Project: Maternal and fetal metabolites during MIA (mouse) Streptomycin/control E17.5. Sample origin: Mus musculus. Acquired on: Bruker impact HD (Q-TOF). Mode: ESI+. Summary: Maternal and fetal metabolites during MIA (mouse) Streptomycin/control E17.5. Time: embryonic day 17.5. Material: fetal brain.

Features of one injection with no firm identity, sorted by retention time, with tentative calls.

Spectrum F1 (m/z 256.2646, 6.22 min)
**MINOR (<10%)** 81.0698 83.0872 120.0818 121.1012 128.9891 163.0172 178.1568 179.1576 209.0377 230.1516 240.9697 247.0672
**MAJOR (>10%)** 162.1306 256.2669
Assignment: Tentative composition C16H34NO+.

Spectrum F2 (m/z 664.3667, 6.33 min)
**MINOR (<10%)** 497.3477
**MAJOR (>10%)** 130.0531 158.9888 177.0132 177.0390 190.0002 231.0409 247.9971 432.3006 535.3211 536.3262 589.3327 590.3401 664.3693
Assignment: Precursor loses C2H5NO2 to 589.3327.

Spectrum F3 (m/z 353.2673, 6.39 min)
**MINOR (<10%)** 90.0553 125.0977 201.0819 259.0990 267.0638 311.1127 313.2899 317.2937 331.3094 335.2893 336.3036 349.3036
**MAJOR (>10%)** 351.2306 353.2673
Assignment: Tentative composition C19H38NaO4+. Another ion of the same compound would help confirm this.

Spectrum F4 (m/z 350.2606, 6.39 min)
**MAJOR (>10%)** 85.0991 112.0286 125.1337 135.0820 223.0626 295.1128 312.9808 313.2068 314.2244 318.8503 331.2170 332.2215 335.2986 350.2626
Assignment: By mass alone: 135.0820 C9H11O+, 125.1337 C9H17+.

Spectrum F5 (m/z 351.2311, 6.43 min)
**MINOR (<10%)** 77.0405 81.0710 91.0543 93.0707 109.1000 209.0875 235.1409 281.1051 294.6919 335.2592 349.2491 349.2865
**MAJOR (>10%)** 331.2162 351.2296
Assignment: Ion formula C22H32NaO2+; adduct and structure open. Another ion of the same compound would help confirm this.

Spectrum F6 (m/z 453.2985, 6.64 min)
**MINOR (<10%)** 136.0656 168.9976 286.2506 303.2899 [C18H39O3+] 337.2131 [C16H34O5P+] 436.2973 449.0384
**MAJOR (>10%)** 112.9997 [CH6O4P+] 169.0275 [C4H10O5P+] 187.0375 [C4H12O6P+] 341.3074 [C21H41O3+] 342.3134 435.2869 [C22H44O6P+] 435.3158
Assignment: [M+H]+ of C22H45O7P; a weak lead is CCCCCCCCCCCCCCCCCC(=O)OCC(O)COP(=O)(O)OC or something close to it. A better scan would help confirm this. Estimated probability 0.66.
Possible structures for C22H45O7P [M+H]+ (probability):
- CCCCCCCCCCCCCCCCCC(=O)OCC(O)COP(=O)(O)OC, p=66%
- none of these, p=34%

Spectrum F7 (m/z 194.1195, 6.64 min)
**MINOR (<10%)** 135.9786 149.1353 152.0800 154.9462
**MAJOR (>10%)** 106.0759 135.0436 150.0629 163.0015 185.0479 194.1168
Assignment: Tentative composition C11H16NO2+. A better scan would help confirm this.

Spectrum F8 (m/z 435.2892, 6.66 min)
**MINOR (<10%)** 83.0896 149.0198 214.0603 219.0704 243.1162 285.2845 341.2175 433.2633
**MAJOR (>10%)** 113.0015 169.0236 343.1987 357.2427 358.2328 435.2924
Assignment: Precursor loses C6H6 to 357.2427.

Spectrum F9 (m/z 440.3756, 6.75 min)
**MINOR (<10%)** 129.0788 130.0649 [C9H8N+] 147.0482 275.1628 339.2279 339.2784 376.2791 395.3643 406.7516 438.3670
**MAJOR (>10%)** 128.0706 [C6H10NO2+] 142.0871 [C7H12NO2+] 394.3672 [C25H48NO2+] 440.3750 [C26H50NO4+ (precursor)]
Assignment: Tentative composition C26H50NO4+. Estimated probability 0.82.

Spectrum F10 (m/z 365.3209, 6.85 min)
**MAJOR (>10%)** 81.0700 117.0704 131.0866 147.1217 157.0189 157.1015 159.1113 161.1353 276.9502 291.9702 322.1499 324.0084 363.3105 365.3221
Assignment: By mass alone: 131.0866 C10H11+, 117.0704 C9H9+, 81.0700 C6H9+.

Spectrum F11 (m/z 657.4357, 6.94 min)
**MAJOR (>10%)** 163.1113 [C11H15O+] 219.1773 [C15H23O+] 259.1721 [C17H23O2+] 267.1254 [C14H19O5+] 268.1274 323.1876 [C18H27O5+] 324.1894 415.1784 [C23H27O7+] 433.1852 [C23H29O8+] 471.2380 [C27H35O7+] 489.2449 527.3040 [C31H43O7+] 545.3136 [C31H45O8+] 546.3173
Assignment: [M+H]+ of C39H60O8; a weak lead is CC(C)(C)c1cc(CCC(=O)OCC(CO)(CO)COC(=O)CCc2cc(C(C)(C)C)c(O)c(C(C)(C)C)c2)cc(C(C)(C)C)c1O or something close to it. Class: Benzene and substituted derivatives. Estimated probability 0.52.
Possible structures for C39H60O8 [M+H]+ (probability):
- CC(C)(C)c1cc(CCC(=O)OCC(CO)(CO)COC(=O)CCc2cc(C(C)(C)C)c(O)c(C(C)(C)C)c2)cc(C(C)(C)C)c1O, p=35%
- CC(C)(C)c1cc(CCC(=O)OCC(C)(COC(=O)CCc2cc(C(C)(C)C)c(O)c(C(C)(C)C)c2)C(O)O)cc(C(C)(C)C)c1O, p=4%
- none of these, p=61%

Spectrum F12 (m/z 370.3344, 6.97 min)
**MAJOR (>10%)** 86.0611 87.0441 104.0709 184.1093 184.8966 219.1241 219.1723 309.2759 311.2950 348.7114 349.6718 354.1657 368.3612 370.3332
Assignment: Tentative composition C22H44NO3+.

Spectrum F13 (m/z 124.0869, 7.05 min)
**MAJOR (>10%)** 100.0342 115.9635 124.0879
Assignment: Tentative composition C6H10N3+. A better scan would help confirm this.

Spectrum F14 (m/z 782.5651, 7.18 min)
**MINOR (<10%)** 86.0970 125.0032 185.0766 504.3386 577.5197 599.5087 [C39H67O4+] 600.5170 723.4945 [C41H72O8P+] 724.5062 780.0664 780.4583
**MAJOR (>10%)** 146.9829 184.0747 [C5H15NO4P+] 782.5668 [C44H81NO8P+ (precursor)]
Assignment: C44H81NO8P+; most likely C44H80NO8P as [M+H]+. No structure assigned. Class: Glycerophospholipids. A better scan would help confirm this. Estimated probability 0.71.

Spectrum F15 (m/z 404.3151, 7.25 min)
**MAJOR (>10%)** 86.8990 120.0808 [C8H10N+] 133.0883 166.0876 [C9H12NO2+] 167.0910 183.1759 [C12H23O+] 207.0249 314.1945 330.0485 343.2813 349.2300 383.8629 385.3272 395.7729
Assignment: [M+H]+ of C25H41NO3; a weak lead is Phe-C16:0, CCCCCCCCCCCCCCCC(=O)NC(Cc1ccccc1)C(=O)O or something close to it. Class: Carboxylic acids and derivatives. Estimated probability 0.65.
Possible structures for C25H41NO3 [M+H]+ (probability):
- Phe-C16:0, CCCCCCCCCCCCCCCC(=O)NC(Cc1ccccc1)C(=O)O, p=43%
- none of these, p=57%
